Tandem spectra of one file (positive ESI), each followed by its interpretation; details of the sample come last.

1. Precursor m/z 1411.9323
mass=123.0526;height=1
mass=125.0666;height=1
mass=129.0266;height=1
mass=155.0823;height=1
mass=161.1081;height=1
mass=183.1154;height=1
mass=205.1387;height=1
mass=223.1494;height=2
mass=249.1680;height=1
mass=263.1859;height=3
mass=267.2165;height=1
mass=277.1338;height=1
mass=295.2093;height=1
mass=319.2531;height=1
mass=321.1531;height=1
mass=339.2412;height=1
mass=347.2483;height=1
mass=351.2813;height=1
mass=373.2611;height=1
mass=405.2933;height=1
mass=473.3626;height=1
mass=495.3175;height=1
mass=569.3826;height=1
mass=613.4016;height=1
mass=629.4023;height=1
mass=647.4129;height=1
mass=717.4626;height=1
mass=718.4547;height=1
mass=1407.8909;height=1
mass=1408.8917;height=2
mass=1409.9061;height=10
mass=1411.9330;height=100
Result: Ion formula probably C78H132NaO20+. A better scan would help confirm this. Eluted at 6.9 min.

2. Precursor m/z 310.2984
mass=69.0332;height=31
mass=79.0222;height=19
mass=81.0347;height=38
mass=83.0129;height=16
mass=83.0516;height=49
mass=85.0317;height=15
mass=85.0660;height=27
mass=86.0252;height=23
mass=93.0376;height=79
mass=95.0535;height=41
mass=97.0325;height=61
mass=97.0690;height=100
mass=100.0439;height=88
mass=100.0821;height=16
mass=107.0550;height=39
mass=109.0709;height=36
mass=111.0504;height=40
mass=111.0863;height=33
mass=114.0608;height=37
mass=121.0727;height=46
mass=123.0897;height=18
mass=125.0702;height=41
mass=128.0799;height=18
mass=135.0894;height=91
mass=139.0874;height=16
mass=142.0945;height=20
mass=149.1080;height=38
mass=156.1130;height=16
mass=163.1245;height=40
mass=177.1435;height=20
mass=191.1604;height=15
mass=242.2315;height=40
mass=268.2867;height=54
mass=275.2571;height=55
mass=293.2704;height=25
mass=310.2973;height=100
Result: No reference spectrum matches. No formula scored well. Precursor loses NH3 to 293.2704, C2H2O to 268.2867. By mass alone: 86.0252 C3H4NO2+. Eluted at 7.4 min.

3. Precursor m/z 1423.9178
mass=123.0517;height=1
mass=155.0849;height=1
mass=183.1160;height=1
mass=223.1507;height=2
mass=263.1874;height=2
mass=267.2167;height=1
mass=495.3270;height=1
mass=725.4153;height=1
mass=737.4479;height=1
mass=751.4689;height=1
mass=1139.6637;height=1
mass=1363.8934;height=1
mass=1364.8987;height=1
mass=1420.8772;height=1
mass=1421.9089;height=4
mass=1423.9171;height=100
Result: Ion formula probably C75H132NaO23+. Another ion of the same compound would help confirm this. Eluted at 6.7 min.

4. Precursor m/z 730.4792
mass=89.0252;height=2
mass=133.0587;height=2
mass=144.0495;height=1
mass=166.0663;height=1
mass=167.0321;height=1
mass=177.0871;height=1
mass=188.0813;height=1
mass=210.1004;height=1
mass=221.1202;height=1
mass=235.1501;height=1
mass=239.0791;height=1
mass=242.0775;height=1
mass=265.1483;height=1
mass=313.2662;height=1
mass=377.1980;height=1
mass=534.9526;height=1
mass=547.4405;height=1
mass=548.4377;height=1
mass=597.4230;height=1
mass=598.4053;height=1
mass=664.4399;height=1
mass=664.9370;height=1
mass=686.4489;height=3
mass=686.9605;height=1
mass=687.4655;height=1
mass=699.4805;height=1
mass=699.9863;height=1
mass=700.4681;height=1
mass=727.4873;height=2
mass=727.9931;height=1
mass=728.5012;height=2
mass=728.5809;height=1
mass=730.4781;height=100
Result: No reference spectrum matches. No formula scored well. Precursor loses CH2O to 700.4681, HNCO to 687.4655. Eluted at 7.7 min.

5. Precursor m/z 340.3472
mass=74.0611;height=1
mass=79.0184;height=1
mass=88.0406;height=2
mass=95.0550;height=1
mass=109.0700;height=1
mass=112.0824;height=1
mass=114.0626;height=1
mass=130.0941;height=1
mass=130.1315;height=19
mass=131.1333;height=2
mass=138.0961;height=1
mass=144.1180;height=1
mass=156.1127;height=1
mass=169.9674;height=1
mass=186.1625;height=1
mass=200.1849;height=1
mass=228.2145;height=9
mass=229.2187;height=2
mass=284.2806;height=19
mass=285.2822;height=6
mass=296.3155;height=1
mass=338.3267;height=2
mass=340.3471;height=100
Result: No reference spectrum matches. No formula scored well. Precursor loses C4H8 to 284.2806. By mass alone: 88.0406 C3H6NO2+. Eluted at 8.4 min.

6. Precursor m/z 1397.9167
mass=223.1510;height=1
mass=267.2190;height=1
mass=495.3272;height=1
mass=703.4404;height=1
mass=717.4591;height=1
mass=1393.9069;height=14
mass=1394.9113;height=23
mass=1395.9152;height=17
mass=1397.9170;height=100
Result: Ion formula C77H130NaO20+; adduct and structure open. Another ion of the same compound would help confirm this. Eluted at 6.5 min.

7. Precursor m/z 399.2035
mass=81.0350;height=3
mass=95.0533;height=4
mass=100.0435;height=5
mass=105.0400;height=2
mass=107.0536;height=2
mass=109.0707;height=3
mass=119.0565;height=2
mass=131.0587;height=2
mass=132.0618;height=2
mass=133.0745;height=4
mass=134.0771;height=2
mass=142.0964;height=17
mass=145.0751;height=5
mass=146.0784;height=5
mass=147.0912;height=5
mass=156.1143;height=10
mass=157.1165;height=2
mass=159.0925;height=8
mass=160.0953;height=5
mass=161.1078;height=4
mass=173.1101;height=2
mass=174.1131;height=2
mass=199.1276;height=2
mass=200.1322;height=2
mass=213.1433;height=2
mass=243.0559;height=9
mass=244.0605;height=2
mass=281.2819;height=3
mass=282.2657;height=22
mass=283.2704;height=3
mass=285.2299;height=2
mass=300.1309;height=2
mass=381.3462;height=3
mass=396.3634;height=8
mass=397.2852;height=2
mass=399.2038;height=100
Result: Ion formula probably C21H27N4O4+. Eluted at 7.1 min.

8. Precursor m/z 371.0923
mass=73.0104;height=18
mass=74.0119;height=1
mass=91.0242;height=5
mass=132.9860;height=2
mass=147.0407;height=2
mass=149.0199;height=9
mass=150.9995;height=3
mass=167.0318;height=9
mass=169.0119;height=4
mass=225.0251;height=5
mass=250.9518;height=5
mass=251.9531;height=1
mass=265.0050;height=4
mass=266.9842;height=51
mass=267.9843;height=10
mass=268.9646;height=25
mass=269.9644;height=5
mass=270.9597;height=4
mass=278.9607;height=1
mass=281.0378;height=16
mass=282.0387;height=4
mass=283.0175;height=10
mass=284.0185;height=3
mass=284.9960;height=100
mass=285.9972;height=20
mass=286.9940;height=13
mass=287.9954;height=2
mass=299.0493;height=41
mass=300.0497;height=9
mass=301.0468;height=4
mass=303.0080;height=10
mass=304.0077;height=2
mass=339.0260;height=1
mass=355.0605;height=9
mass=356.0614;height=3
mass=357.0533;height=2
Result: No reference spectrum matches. Candidate ion formulas, none certain: C15H19N2O7S+, score 0.14. Eluted at 7.8 min.

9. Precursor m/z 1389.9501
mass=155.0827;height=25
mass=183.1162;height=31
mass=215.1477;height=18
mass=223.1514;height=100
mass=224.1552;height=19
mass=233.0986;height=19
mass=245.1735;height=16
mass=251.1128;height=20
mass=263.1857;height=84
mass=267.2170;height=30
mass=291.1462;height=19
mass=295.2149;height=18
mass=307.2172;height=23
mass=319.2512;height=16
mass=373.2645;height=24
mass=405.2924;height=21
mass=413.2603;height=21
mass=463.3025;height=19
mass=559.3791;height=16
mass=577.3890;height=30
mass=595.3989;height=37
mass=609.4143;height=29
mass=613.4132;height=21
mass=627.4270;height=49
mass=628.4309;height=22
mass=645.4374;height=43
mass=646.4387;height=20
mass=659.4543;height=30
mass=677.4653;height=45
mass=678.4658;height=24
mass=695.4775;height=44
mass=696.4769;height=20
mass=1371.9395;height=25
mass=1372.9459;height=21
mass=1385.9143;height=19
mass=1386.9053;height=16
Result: Ion formula C78H133O20+; adduct and structure open. Some main peaks are unassigned, so the spectrum may be mixed. Eluted at 6.9 min.

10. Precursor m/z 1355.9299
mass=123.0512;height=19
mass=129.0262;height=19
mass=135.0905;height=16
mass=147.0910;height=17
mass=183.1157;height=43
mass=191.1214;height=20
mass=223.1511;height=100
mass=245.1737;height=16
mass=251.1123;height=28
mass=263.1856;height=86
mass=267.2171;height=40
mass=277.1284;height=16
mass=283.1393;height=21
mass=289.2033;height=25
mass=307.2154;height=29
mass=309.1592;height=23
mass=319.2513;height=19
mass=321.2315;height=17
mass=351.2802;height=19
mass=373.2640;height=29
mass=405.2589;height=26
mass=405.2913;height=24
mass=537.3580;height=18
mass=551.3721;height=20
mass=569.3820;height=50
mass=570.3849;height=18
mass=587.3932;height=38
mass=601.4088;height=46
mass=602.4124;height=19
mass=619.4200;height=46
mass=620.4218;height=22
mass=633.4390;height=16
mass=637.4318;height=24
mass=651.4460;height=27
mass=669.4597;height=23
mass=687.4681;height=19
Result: Ion formula C74H131O21+; adduct and structure open. Some main peaks are unassigned, so the spectrum may be mixed. Eluted at 7.4 min.

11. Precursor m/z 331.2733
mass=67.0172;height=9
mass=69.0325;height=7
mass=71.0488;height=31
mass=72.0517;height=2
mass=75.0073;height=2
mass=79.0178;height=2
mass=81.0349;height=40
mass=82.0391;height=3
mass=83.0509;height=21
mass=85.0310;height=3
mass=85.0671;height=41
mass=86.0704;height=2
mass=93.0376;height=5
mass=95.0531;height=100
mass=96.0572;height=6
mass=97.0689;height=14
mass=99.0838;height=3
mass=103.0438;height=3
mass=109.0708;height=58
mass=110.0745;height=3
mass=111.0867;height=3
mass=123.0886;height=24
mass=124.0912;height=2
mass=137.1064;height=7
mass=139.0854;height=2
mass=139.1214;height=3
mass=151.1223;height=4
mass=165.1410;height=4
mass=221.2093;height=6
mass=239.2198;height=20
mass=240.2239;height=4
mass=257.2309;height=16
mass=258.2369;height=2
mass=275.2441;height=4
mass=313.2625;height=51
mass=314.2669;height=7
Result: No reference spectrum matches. No formula scored well. Precursor loses H2O to 313.2625. By mass alone: 81.0349 C5H5O+. Eluted at 6.6 min.

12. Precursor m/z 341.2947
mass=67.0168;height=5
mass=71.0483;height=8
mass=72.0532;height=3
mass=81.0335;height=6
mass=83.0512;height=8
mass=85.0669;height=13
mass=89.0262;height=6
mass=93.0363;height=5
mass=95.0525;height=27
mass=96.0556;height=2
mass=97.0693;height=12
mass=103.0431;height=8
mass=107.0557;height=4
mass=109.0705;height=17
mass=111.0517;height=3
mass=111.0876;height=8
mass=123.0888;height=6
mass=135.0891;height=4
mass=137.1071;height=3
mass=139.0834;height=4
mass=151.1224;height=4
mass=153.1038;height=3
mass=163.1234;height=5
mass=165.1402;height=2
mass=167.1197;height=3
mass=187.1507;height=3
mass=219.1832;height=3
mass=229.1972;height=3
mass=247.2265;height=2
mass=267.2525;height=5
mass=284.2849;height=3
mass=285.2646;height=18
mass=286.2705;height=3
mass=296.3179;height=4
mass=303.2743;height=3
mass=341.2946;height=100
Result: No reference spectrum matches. No formula scored well. By mass alone: 165.1402 C10H17N2+, 153.1038 C8H13N2O+. Eluted at 7.3 min.

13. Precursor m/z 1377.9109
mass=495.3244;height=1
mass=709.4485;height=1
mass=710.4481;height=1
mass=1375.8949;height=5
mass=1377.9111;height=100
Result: Ion formula probably C74H130NaO21+. Another ion of the same compound would help confirm this. Eluted at 7.4 min.

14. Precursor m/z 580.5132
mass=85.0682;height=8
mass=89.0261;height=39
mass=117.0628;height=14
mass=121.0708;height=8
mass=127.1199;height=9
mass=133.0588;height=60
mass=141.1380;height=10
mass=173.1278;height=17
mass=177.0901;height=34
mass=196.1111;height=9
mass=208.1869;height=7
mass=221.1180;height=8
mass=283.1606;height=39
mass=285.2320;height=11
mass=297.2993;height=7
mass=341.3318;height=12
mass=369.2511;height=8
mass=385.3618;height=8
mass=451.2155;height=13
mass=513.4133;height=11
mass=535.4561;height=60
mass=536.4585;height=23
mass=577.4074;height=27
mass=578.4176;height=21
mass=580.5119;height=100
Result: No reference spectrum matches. No formula scored well. Precursor loses C2H7N to 535.4561. By mass alone: 141.1380 C8H17N2+. Eluted at 8.2 min.

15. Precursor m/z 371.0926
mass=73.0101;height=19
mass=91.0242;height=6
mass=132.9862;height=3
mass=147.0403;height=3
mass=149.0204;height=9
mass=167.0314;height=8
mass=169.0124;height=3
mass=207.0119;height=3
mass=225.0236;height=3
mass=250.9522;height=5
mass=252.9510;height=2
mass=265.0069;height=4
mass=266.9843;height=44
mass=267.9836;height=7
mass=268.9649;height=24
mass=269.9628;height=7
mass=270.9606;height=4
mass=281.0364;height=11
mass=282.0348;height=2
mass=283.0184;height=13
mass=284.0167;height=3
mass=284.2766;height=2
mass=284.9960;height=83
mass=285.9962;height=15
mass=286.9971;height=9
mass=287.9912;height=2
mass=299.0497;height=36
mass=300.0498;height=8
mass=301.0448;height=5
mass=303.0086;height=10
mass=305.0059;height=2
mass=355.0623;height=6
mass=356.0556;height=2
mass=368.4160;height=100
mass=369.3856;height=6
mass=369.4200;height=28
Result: Reads as iron adduct ion (FeC14H23N2O6+). Eluted at 8.7 min.

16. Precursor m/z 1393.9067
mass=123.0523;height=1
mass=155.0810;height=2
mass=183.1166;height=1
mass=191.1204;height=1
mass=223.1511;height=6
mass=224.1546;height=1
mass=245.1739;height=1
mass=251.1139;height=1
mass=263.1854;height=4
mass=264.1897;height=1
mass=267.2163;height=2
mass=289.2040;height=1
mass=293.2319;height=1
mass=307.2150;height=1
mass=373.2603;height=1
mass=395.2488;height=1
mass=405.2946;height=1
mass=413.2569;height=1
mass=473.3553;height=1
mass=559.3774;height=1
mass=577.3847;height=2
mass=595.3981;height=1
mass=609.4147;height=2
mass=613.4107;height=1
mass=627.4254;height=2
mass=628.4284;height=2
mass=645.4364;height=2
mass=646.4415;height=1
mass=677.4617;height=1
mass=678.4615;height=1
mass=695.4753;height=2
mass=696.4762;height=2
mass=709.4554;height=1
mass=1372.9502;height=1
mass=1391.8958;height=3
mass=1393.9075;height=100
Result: Ion formula probably C78H130NaO19+. Another ion of the same compound would help confirm this. Eluted at 6.9 min.

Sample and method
Organism: Cyanobacteria
MS platform: maXis
Study design: Cyanobacteria crude extracts and solid-phase extraction (SPE) fractions were analysed by LC-MS/MS for molecular networking. The runs include extracts, fractions, pooled QC and methanol blanks, with no designed comparison between conditions.
Method: C18 reversed phase, ESI, maXis Q-TOF
Dataset: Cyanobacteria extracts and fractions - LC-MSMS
